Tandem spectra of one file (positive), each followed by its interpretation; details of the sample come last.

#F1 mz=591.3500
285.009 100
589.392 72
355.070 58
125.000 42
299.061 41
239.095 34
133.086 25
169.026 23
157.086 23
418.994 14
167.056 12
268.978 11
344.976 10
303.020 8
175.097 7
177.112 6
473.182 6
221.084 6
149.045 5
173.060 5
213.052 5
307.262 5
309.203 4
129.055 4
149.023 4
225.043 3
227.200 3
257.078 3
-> Likely siloxane background ion. Estimated probability 0.95. Observed at 1521 s.

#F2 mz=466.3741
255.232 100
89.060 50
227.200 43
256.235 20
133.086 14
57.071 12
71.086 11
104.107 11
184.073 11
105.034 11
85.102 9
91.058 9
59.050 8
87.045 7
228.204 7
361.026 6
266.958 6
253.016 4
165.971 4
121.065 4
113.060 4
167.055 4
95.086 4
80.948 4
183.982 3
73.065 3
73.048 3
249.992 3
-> Fragments with one fitting formula: 104.107 C5H14NO+, 89.060 C4H9O2+, 87.045 C4H7O2+, 85.102 C6H13+, 71.086 C5H11+, 59.050 C3H7O+, 57.071 C4H9+. Often a marker: 89.060 (polyethylene glycol unit); isomers are possible. Observed at 1522 s.

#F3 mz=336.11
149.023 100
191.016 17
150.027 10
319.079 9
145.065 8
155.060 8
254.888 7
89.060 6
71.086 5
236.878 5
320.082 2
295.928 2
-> Fragments with one fitting formula: 89.060 C4H9O2+, 71.086 C5H11+. Observed at 1523 s.

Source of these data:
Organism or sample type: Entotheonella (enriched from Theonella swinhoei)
Mass spectrometer: Q Exactive
Project: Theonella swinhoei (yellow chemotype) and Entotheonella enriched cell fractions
